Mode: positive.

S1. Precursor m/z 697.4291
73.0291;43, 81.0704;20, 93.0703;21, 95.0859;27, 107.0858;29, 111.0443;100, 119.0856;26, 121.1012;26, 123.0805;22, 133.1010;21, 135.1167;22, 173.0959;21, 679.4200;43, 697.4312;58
Mass differences fit H2O to 679.4200. Low-mass fragments fit 173.0959 C12H13O+, 135.1167 C10H15+, 133.1010 C10H13+, 123.0805 C8H11O+, 121.1012 C9H13+, 119.0856 C9H11+, 111.0443 C6H7O2+, 107.0858 C8H11+, 95.0859 C7H11+, 93.0703 C7H9+, 81.0704 C6H9+. CE 27.5.

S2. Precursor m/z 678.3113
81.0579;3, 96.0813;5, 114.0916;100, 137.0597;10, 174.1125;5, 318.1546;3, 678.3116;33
Low-mass fragments fit 114.0916 C6H12NO+, 96.0813 C6H10N+. CE 27.5.

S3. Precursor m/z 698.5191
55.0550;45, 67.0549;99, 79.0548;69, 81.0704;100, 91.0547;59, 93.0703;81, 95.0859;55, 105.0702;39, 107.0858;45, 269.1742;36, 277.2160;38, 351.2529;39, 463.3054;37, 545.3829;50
Low-mass fragments fit 107.0858 C8H11+, 105.0702 C8H9+, 95.0859 C7H11+, 93.0703 C7H9+, 91.0547 C7H7+, 81.0704 C6H9+, 79.0548 C6H7+. CE 27.5.

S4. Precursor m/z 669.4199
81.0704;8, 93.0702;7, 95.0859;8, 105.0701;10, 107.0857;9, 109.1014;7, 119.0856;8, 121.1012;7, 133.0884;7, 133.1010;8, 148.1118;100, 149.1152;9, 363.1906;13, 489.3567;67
C36H61O11+; most likely C36H60O11 as [M+H]+. No structure assigned. Some main peaks are unassigned, so the spectrum may be mixed. CE 27.5.

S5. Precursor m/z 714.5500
67.0549;11 = C5H7+, 69.0706;8 = C5H9+, 79.0548;10 = C6H7+, 81.0704;11 = C6H9+, 91.0546;8 = C7H7+, 93.0703;10 = C7H9+, 94.0655;18 = C6H8N+, 95.0734;8, 95.0859;9 = C7H11+, 250.2527;8 = C17H32N+, 262.2526;100 = C18H32N+, 516.4769;37 = C34H62NO2+, 534.4879;25 = C34H64NO3+, 696.5391;8
Tentatively the lipid HexCer 34:2;O3 (C40H75NO9, [M+H]+). Confidence 0.61. CE 27.5.

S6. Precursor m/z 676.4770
67.0549;92 = C5H7+, 79.0548;72 = C6H7+, 81.0704;98 = C6H9+, 91.0546;78 = C7H7+, 93.0702;100 = C7H9+, 95.0860;58 = C7H11+, 105.0701;70 = C8H9+, 107.0857;62 = C8H11+, 109.1013;48 = C8H13+, 133.1010;57 = C10H13+, 179.1429;85 = C12H19O+, 253.1429;79 = C14H21O4+, 277.2163;62 = C18H29O2+, 641.4399;76 = C39H61O7+
Tentative composition C39H66NO8+. Confidence 0.67. CE 27.5.

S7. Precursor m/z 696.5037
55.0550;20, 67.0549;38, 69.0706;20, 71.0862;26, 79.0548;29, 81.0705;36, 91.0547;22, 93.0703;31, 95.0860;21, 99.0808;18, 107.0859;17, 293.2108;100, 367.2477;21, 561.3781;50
Low-mass fragments fit 107.0859 C8H11+, 99.0808 C6H11O+, 95.0860 C7H11+, 93.0703 C7H9+, 91.0547 C7H7+, 81.0705 C6H9+, 79.0548 C6H7+. CE 27.5.

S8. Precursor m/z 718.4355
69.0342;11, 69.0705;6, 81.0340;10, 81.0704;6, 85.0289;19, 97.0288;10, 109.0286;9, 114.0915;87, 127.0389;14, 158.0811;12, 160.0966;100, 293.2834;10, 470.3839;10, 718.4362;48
Low-mass fragments fit 160.0966 C7H14NO3+, 158.0811 C7H12NO3+, 127.0389 C6H7O3+, 114.0915 C6H12NO+, 109.0286 C6H5O2+, 97.0288 C5H5O2+, 85.0289 C4H5O2+, 81.0704 C6H9+, 81.0340 C5H5O+. Candidate ion formulas, none certain: C36H64NO13+, score 0.49. CE 27.5.

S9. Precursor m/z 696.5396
67.0549;11 = C5H7+, 69.0705;8 = C5H9+, 79.0548;9 = C6H7+, 81.0704;9 = C6H9+, 91.0546;8 = C7H7+, 93.0703;9 = C7H9+, 94.0655;18 = C6H8N+, 95.0733;8, 95.0859;8 = C7H11+, 250.2525;6 = C17H32N+, 262.2525;100 = C18H32N+, 516.4769;29 = C34H62NO2+, 518.4923;9 = C34H64NO2+, 534.4870;7
Tentatively the lipid HexCer 34:3;O2 (C40H73NO8, [M+H]+). Confidence 0.55. CE 27.5.

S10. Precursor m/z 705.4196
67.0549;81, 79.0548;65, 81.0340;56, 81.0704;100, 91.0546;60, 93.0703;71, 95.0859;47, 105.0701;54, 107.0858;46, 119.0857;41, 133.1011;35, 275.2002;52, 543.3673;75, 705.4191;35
Mass differences fit C6H10O5 to 543.3673. Low-mass fragments fit 133.1011 C10H13+, 119.0857 C9H11+, 107.0858 C8H11+, 105.0701 C8H9+, 95.0859 C7H11+, 93.0703 C7H9+, 91.0546 C7H7+, 81.0704 C6H9+, 81.0340 C5H5O+, 79.0548 C6H7+. CE 27.5.

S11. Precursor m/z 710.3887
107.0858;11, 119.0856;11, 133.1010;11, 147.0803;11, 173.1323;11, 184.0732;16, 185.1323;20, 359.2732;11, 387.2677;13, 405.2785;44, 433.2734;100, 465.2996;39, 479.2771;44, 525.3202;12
Low-mass fragments fit 173.1323 C13H17+, 133.1010 C10H13+, 119.0856 C9H11+, 107.0858 C8H11+. CE 27.5.

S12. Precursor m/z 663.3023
251.1176;9 = C16H15N2O+, 265.0967;13 = C16H13N2O2+, 279.1124;13 = C17H15N2O2+, 312.1099;10, 325.1180;11 = C18H17N2O4+, 327.1335;55 = C18H19N2O4+, 339.1336;79 = C19H19N2O4+, 353.1130;10 = C19H17N2O5+, 367.1284;69 = C20H19N2O5+, 368.1358;13, 399.1549;13 = C21H23N2O6+, 508.2075;100 = C27H30N3O7+, 540.2335;66 = C28H34N3O8+, 599.2494;12 = C33H35N4O7+
C35H43N4O9+; most likely C35H42N4O9 as [M+H]+. No structure assigned. Likely class: Tetrapyrroles and derivatives. Confidence 0.81. CE 27.5.

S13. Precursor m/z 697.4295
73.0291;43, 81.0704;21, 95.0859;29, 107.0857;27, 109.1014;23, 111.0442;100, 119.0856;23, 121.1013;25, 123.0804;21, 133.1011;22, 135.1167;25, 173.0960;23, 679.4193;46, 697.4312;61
Mass differences fit H2O to 679.4193. Low-mass fragments fit 135.1167 C10H15+, 133.1011 C10H13+, 123.0804 C8H11O+, 121.1013 C9H13+, 119.0856 C9H11+, 111.0442 C6H7O2+, 109.1014 C8H13+, 107.0857 C8H11+, 95.0859 C7H11+, 81.0704 C6H9+. CE 27.5.

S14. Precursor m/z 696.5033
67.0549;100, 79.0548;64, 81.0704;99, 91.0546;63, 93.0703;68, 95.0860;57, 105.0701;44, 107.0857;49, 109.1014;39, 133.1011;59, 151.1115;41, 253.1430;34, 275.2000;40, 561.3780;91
Low-mass fragments fit 151.1115 C10H15O+, 133.1011 C10H13+, 109.1014 C8H13+, 107.0857 C8H11+, 105.0701 C8H9+, 95.0860 C7H11+, 93.0703 C7H9+, 91.0546 C7H7+, 81.0704 C6H9+, 79.0548 C6H7+. CE 27.5.

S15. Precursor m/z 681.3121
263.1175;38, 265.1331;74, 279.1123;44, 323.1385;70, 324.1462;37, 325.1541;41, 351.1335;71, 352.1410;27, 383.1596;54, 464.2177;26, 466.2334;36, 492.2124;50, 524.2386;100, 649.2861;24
Mass differences fit CH4O to 649.2861. CE 27.5.

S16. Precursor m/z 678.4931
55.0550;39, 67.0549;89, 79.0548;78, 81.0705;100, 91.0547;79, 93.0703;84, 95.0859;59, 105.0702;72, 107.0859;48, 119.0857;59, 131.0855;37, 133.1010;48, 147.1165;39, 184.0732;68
Low-mass fragments fit 147.1165 C11H15+, 133.1010 C10H13+, 131.0855 C10H11+, 119.0857 C9H11+, 107.0859 C8H11+, 105.0702 C8H9+, 95.0859 C7H11+, 93.0703 C7H9+, 91.0547 C7H7+, 81.0705 C6H9+, 79.0548 C6H7+. CE 27.5.

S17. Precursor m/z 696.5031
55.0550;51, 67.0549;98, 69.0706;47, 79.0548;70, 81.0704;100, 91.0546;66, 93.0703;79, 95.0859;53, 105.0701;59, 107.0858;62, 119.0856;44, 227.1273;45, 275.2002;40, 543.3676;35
Low-mass fragments fit 119.0856 C9H11+, 107.0858 C8H11+, 105.0701 C8H9+, 95.0859 C7H11+, 93.0703 C7H9+, 91.0546 C7H7+, 81.0704 C6H9+, 79.0548 C6H7+. CE 27.5.

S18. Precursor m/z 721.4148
55.0550;43 = C4H7+, 67.0550;82 = C5H7+, 79.0548;65 = C6H7+, 81.0341;57 = C5H5O+, 81.0704;100 = C6H9+, 91.0547;56 = C7H7+, 93.0703;69 = C7H9+, 95.0860;40 = C7H11+, 105.0702;47 = C8H9+, 107.0857;45 = C8H11+, 291.1951;77 = C18H27O3+, 365.2318;39 = C21H33O5+, 559.3626;87 = C33H51O7+, 703.4038;43 = C39H59O11+
Tentative composition C39H61O12+. Confidence 0.81. CE 27.5.

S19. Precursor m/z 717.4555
69.0342;12 = C4H5O+, 71.0498;62 = C4H7O+, 85.0289;100 = C4H5O2+, 91.0546;18 = C7H7+, 97.0287;11 = C5H5O2+, 105.0701;11 = C8H9+, 107.0857;63 = C8H11+, 109.0650;23 = C7H9O+, 109.1013;17 = C8H13+, 121.0648;33 = C8H9O+, 121.1011;12 = C9H13+, 129.0545;27 = C6H9O3+, 149.0959;63 = C10H13O+, 717.4558;60 = C41H65O10+ (precursor)
Tentative composition C41H65O10+. Confidence 0.86. CE 27.5.

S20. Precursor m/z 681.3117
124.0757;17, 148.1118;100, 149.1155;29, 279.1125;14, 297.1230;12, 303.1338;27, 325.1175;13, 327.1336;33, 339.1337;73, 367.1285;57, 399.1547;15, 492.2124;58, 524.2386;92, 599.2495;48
Low-mass fragments fit 148.1118 C10H14N+, 124.0757 C7H10NO+. CE 27.5.

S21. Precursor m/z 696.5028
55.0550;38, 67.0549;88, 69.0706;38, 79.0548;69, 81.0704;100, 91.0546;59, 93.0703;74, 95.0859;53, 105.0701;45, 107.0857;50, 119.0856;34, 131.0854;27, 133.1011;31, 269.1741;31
Low-mass fragments fit 133.1011 C10H13+, 131.0854 C10H11+, 119.0856 C9H11+, 107.0857 C8H11+, 105.0701 C8H9+, 95.0859 C7H11+, 93.0703 C7H9+, 91.0546 C7H7+, 81.0704 C6H9+, 79.0548 C6H7+. CE 27.5.

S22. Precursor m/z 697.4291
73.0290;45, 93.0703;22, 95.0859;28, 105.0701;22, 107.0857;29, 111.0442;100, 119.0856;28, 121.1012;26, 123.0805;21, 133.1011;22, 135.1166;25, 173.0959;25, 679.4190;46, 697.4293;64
Mass differences fit H2O to 679.4190. Low-mass fragments fit 173.0959 C12H13O+, 135.1166 C10H15+, 133.1011 C10H13+, 123.0805 C8H11O+, 121.1012 C9H13+, 119.0856 C9H11+, 111.0442 C6H7O2+, 107.0857 C8H11+, 105.0701 C8H9+, 95.0859 C7H11+, 93.0703 C7H9+. CE 27.5.

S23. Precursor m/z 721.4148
55.0550;43 = C4H7+, 67.0550;82 = C5H7+, 79.0548;65 = C6H7+, 81.0341;57 = C5H5O+, 81.0704;100 = C6H9+, 91.0547;56 = C7H7+, 93.0703;69 = C7H9+, 95.0860;40 = C7H11+, 105.0702;47 = C8H9+, 107.0857;45 = C8H11+, 291.1951;77 = C18H27O3+, 365.2318;39 = C21H33O5+, 559.3626;87 = C33H51O7+, 703.4038;43 = C39H59O11+
Tentative composition C39H61O12+. Confidence 0.81. CE 27.5.

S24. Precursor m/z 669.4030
67.0549;36 = C5H7+, 69.0706;46 = C5H9+, 81.0704;98 = C6H9+, 85.0289;34 = C4H5O2+, 93.0703;47 = C7H9+, 95.0859;100 = C7H11+, 107.0858;48 = C8H11+, 109.1014;60 = C8H13+, 121.1013;45 = C9H13+, 123.1169;40 = C9H15+, 135.1167;51 = C10H15+, 149.1323;40 = C11H17+, 273.2574;47 = C20H33+, 291.2678;34 = C20H35O+
C32H61O14+; most likely C32H60O14 as [M+H]+. No structure assigned. Confidence 0.89. CE 27.5.

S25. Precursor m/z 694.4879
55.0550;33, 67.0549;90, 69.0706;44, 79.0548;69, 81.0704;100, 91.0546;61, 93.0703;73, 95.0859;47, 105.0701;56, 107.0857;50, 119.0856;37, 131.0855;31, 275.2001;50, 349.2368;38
Low-mass fragments fit 131.0855 C10H11+, 119.0856 C9H11+, 107.0857 C8H11+, 105.0701 C8H9+, 95.0859 C7H11+, 93.0703 C7H9+, 91.0546 C7H7+, 81.0704 C6H9+, 79.0548 C6H7+. CE 27.5.

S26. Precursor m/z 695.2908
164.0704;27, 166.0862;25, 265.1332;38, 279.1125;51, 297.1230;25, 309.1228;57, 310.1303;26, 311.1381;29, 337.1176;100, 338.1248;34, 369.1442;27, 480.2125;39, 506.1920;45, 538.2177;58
No annotation. CE 27.5.

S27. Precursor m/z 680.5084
55.0550;37 = C4H7+, 67.0549;100 = C5H7+, 69.0706;38 = C5H9+, 79.0548;65 = C6H7+, 81.0704;100 = C6H9+, 91.0547;62 = C7H7+, 93.0703;86 = C7H9+, 95.0859;56 = C7H11+, 105.0701;51 = C8H9+, 107.0857;50 = C8H11+, 119.0856;40 = C9H11+, 131.0855;36 = C10H11+, 335.2578;38 = C21H35O3+, 529.3878;44
Tentative composition C39H70NO8+. CE 27.5.

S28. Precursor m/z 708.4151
67.0550;69 = C5H7+, 71.0498;30 = C4H7O+, 79.0548;32 = C6H7+, 81.0341;50 = C5H5O+, 81.0704;100 = C6H9+, 91.0546;43 = C7H7+, 93.0703;32 = C7H9+, 193.1221;33 = C12H17O2+, 211.1325;28 = C12H19O3+, 435.2742;33, 453.2841;65 = C25H41O7+, 461.2892;68, 479.2999;65, 511.3271;51 = C28H47O8+
C34H62NO14+; most likely C34H58O14 as [M+NH4]+. No structure assigned. Confidence 0.86. CE 27.5.

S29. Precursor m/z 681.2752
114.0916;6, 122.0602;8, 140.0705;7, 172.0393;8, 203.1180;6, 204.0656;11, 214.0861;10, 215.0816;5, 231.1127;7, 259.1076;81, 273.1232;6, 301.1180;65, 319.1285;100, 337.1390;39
Low-mass fragments fit 140.0705 C7H10NO2+, 122.0602 C7H8NO+, 114.0916 C6H12NO+. CE 27.5.

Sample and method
Study organism: Ziziphus jujuba
Instrument: Q Exactive
Title: Reference metabolome of Ziziphus jujuba, several tissues, redundant spectra removed
